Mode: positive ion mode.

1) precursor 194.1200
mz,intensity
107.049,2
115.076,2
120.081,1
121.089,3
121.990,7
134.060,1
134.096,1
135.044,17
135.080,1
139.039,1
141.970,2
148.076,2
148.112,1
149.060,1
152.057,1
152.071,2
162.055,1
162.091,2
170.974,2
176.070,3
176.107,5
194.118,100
Ion C11H16NO2+, likely [M+H]+ of C11H15NO2; structure open. Confidence 0.88. Eluted at 86 s.
Peaks:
  m/z 194.118 C11H16NO2+ (precursor)
  m/z 176.107 C11H14NO+
  m/z 162.091 C10H12NO+
  m/z 152.071 C8H10NO2+
  m/z 149.060 C9H9O2+
  m/z 148.112 C10H14N+
  m/z 148.076 C9H10NO+
  m/z 135.044 C8H7O2+
  m/z 134.060 C8H8NO+
  m/z 121.089 C8H11N+•
  m/z 120.081 C8H10N+
  m/z 115.076 C6H11O2+
  m/z 107.049 C7H7O+

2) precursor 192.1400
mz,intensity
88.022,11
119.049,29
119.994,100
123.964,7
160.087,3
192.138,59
Tentative composition C12H18NO+. Eluted at 81 s.

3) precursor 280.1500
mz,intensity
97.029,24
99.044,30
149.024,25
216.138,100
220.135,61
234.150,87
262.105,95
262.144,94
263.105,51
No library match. Formula: undetermined. Low-mass fragments fit 99.044 C5H7O2+. Eluted at 82 s.

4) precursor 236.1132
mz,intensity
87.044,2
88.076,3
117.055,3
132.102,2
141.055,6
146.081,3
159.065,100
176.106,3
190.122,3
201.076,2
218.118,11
Likely triacetin, CC(=O)OCC(COC(C)=O)OC(C)=O (C9H14O6, [M+NH4]+). Confidence 0.80. Eluted at 86 s.
Ranked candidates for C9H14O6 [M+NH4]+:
  triacetin, CC(=O)OCC(COC(C)=O)OC(C)=O 80%
  1,1-diacetyloxypropan-2-yl acetate, CC(=O)OC(C)C(OC(C)=O)OC(C)=O 4%
  not listed 16%
Peaks:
  m/z 159.065 C7H11O4+
  m/z 141.055 C7H9O3+

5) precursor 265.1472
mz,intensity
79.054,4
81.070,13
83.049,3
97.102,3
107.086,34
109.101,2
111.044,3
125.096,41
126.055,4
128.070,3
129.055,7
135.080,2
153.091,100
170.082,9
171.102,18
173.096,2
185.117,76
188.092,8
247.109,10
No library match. Candidate ion formulas, none certain: C12H25O4S+ (score 0.89, explains 79%). Top candidate: [M+H]+ of C12H24O4S. Assuming C12H25O4S+: fragments: 185.117 C10H17O3+, 171.102 C9H15O3+, 153.091 C9H13O2+, 129.055 C6H9O3+, 125.096 C8H13O+, 107.086 C8H11+, 81.070 C6H9+. Eluted at 83 s.

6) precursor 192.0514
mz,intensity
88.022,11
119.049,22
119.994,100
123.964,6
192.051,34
Ion C7H14NOS2+, likely [M+H]+ of C7H13NOS2; structure open. A better scan would help confirm this. Confidence 0.72. Eluted at 80 s.
Peaks:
  m/z 192.051 C7H14NOS2+ (precursor)
  m/z 119.994 C3H6NS2+
  m/z 88.022 C3H6NS+

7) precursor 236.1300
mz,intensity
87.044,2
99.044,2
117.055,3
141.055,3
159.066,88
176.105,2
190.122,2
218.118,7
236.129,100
Tentative composition C13H18NO3+. Eluted at 78 s.

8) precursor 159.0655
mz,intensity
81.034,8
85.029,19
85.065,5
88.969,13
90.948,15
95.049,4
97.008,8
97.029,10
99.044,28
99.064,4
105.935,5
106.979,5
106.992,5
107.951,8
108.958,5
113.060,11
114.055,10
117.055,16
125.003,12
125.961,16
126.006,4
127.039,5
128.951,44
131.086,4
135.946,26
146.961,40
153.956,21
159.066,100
Composition C7H11O4+; not identified further. Possibly formed in the source. Much of the strong signal is not assigned to this ion. Eluted at 80 s.

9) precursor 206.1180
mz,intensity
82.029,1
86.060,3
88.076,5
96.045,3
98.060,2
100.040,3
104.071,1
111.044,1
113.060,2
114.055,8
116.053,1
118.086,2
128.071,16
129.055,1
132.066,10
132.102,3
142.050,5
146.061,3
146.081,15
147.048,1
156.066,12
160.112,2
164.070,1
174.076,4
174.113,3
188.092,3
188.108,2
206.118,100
Tentative composition C12H16NO2+. Eluted at 81 s.

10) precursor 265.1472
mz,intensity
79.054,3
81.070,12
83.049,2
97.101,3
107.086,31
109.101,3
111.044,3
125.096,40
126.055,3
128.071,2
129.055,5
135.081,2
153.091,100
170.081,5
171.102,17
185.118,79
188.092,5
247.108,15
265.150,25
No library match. Candidate ion formulas, none certain: C12H25O4S+ (score 0.88, explains 82%). Top candidate: [M+H]+ of C12H24O4S. Assuming C12H25O4S+: peaks explained: 185.118 C10H17O3+, 171.102 C9H15O3+, 153.091 C9H13O2+, 129.055 C6H9O3+, 125.096 C8H13O+, 107.086 C8H11+, 81.070 C6H9+. Eluted at 77 s.

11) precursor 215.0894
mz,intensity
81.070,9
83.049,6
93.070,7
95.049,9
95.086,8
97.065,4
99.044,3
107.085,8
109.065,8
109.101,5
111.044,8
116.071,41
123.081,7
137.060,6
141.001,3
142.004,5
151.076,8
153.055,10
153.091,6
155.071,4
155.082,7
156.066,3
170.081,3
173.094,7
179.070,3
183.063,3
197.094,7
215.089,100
Ion C8H16NaO5+, likely [M+Na]+ of C8H16O5; structure open. Eluted at 81 s.

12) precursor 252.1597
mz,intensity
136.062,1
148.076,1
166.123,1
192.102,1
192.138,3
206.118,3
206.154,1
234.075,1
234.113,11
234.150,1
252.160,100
Tentative composition C14H22NO3+. Eluted at 76 s.

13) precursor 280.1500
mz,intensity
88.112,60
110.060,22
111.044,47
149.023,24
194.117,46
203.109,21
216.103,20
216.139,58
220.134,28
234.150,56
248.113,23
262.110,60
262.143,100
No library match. Formula: undetermined. Low-mass fragments fit 110.060 C6H8NO+, 88.112 C5H14N+. Eluted at 77 s.

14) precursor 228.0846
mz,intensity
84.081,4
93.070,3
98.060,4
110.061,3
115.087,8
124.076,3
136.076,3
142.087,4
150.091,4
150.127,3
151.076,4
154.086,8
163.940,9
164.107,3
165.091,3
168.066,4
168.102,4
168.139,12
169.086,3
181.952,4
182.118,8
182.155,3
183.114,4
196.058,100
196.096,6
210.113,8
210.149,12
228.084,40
Ion C8H15NNaO5+, likely [M+Na]+ of C8H15NO5; structure open. Confidence 0.79. Eluted at 82 s.
Peaks:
  m/z 228.084 C8H15NNaO5+ (precursor)
  m/z 196.058 C7H11NNaO4+
  m/z 154.086 C8H12NO2+

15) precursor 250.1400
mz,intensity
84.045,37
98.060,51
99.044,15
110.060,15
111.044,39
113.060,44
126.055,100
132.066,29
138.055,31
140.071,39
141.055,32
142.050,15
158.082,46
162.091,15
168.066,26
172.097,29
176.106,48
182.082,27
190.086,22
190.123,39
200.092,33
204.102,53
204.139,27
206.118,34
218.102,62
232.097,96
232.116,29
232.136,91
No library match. Formula: undetermined. Low-mass fragments fit 172.097 C8H14NO3+, 158.082 C7H12NO3+, 142.050 C6H8NO3+, 141.055 C7H9O3+, 140.071 C7H10NO2+, 132.066 C5H10NO3+, 126.055 C6H8NO2+, 113.060 C6H9O2+, 111.044 C6H7O2+, 110.060 C6H8NO+, 99.044 C5H7O2+, 98.060 C5H8NO+, 84.045 C4H6NO+. Often a marker: 84.045 (glutamate or glutamine fragment); isomers are possible. Eluted at 87 s.

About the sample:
Source given for the study: environmental samples
MS platform: Q Exactive
Extract: solid-phase extraction (PPL)
Material: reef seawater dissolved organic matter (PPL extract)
Setting: coral reef, Moorea
Data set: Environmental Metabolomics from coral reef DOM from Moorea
